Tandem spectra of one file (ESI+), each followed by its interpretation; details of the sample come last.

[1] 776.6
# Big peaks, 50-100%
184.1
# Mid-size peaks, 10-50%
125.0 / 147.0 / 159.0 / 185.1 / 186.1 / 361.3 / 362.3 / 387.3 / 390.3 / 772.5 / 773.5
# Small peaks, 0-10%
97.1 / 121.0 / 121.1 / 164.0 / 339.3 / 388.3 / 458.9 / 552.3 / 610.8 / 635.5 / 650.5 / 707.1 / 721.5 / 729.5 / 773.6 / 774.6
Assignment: Fragment formulas: 387.3 C25H39O3+, 184.1 C5H15NO4P+. Tentative composition C45H79NO7P+. Observed at 9.5 min.

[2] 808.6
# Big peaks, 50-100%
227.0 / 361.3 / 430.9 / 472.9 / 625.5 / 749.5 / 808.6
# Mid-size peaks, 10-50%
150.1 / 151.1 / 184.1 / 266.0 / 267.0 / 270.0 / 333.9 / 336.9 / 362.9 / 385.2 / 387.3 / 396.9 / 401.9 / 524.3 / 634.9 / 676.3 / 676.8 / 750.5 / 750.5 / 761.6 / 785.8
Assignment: Tentative composition C44H84NNaO8P+. Another ion of the same compound would help confirm this. Observed at 10.8 min.

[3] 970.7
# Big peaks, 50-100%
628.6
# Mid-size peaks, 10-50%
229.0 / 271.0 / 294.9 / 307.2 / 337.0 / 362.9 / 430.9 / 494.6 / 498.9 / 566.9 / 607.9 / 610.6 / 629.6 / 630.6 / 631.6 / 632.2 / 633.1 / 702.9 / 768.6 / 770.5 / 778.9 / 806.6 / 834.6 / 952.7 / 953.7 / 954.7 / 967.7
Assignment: Tentative composition C54H100NO13+. Observed at 11.3 min.

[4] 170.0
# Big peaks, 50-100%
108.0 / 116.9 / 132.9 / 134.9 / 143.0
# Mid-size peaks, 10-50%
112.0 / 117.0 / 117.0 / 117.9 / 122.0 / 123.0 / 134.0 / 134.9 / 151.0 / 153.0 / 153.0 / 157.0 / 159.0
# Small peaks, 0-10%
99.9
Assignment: Likely inorganic or metal-containing ion. Observed at 13.5 min.

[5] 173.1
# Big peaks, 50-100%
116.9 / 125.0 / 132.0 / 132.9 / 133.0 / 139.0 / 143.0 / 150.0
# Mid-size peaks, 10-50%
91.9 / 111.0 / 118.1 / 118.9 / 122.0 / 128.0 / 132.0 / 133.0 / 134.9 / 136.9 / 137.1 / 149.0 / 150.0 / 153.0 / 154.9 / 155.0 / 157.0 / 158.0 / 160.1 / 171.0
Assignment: Tentative composition C6H14NaO4+. The call may need more than this one scan. Observed at 14.0 min.

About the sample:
Organism or sample type: Homo sapiens
Instrument: maXis
Clinical group: cystic fibrosis
Material: sputum
Extract: ethyl acetate then methanol
Method: Bruker maXis qTOF, positive mode, LC-MS/MS
Project: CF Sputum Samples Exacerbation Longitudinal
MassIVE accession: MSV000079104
